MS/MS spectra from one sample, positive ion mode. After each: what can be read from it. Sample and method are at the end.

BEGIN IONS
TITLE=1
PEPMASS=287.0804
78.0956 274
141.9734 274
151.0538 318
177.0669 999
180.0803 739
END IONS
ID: Tentative composition C9H21O6P2+. A better scan would help confirm this. Some main peaks are unassigned, so the spectrum may be mixed. It comes off at 1056 s. Energy setting: 50.

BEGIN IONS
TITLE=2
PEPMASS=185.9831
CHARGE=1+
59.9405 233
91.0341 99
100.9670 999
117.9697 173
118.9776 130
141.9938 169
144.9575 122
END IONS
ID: Likely inorganic or metal-containing ion. It comes off at 1059 s. Energy setting: 50.

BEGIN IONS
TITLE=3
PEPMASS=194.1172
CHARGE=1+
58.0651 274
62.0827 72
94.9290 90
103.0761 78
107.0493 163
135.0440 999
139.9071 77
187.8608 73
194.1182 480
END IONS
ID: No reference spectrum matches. No formula scored well. Precursor loses C3H9N to 135.0440. It comes off at 1059 s. Energy setting: 50.

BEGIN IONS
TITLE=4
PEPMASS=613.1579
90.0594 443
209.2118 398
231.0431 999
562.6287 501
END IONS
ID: Tentative composition C21H34NaO19+. Some main peaks are unassigned, so the spectrum may be mixed. It comes off at 1058 s. Energy setting: 50.

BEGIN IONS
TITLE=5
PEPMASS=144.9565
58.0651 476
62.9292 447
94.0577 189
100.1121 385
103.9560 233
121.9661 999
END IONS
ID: Likely inorganic or metal-containing ion. The spectrum may be mixed. It comes off at 1054 s. Energy setting: 50.

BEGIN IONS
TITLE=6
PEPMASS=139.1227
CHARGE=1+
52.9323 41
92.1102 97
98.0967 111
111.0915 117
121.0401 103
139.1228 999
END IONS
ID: Composition C8H15N2+; not identified further. It comes off at 1057 s. Energy setting: 50.

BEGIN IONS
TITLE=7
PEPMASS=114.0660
44.0494 892 C2H6N+ (loss of C2H2N2O)
70.0652 77
72.0807 276
86.0604 131
86.0708 68 C3H8N3+ (loss of CO)
90.0374 54
114.0660 999 C4H8N3O+ precursor
END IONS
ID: [M+H]+ of C4H7N3O, probably Creatinine, CN1CC(=O)NC1=N. It comes off at 1056 s. Energy setting: 50.
Structure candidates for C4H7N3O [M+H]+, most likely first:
  Creatinine, CN1CC(=O)NC1=N (0.87)
  none of these (0.13)

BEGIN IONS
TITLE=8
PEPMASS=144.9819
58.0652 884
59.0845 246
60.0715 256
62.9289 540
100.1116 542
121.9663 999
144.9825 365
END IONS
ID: Likely inorganic or metal-containing ion. A better scan would help confirm this. The spectrum may be mixed. It comes off at 1057 s. Energy setting: 50.

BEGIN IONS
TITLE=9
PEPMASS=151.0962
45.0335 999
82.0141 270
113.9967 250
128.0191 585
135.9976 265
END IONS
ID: C6H15O4+; most likely C6H14O4 as [M+H]+. No structure assigned. Some main peaks are unassigned, so the spectrum may be mixed. The spectrum may be mixed. It comes off at 1057 s. Energy setting: 50.

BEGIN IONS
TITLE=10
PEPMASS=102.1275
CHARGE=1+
46.0651 42 C2H8N+ (loss of C4H8)
58.0650 45 C3H8N+ (loss of C3H8)
74.0964 169 C4H12N+ (loss of C2H4)
102.1275 999 C6H16N+ precursor
END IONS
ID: [M+H]+ of C6H15N, probably Triethylamine, CCN(CC)CC. Class: Organonitrogen compounds. It comes off at 1057 s. Energy setting: 50.
Structure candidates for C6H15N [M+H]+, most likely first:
  Triethylamine, CCN(CC)CC (0.71)
  none of these (0.29)

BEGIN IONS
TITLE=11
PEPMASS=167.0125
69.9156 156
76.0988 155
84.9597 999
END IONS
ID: Likely inorganic or metal-containing ion. A better scan would help confirm this. It comes off at 1057 s. Energy setting: 50.

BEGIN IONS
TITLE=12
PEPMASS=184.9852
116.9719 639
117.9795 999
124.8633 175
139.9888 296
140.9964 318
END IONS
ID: Likely inorganic or metal-containing ion. It comes off at 1057 s. Energy setting: 50.

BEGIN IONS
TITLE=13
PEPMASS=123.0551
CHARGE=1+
76.0941 89
80.0493 206 C5H6N+ (loss of HNCO)
96.0443 55 C5H6NO+ (loss of HCN)
123.0552 999 C6H7N2O+ precursor
END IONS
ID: [M+H]+ of C6H6N2O; best candidate, uncertain: Nicotinamide, NC(=O)c1cccnc1. It comes off at 1058 s. Energy setting: 50.
Structure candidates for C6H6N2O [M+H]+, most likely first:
  Nicotinamide, NC(=O)c1cccnc1 (0.51)
  Isonicotinamide, NC(=O)c1ccncc1 (0.16)
  none of these (0.33)

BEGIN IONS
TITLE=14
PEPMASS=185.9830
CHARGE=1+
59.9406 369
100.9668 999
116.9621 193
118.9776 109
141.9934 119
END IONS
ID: Likely inorganic or metal-containing ion. It comes off at 1055 s. Energy setting: 50.

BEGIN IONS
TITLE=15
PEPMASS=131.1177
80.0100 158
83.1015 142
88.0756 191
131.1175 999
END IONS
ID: C6H15N2O+; most likely C6H14N2O as [M+H]+. No structure assigned. It comes off at 1059 s. Energy setting: 50.

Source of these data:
Source: Homo sapiens (uninfected)
MS platform: Thermo Orbitrap Exploris 240
Material: red blood cells
Time: 8 h
Health: uninfected
Dose: 41 µM
Run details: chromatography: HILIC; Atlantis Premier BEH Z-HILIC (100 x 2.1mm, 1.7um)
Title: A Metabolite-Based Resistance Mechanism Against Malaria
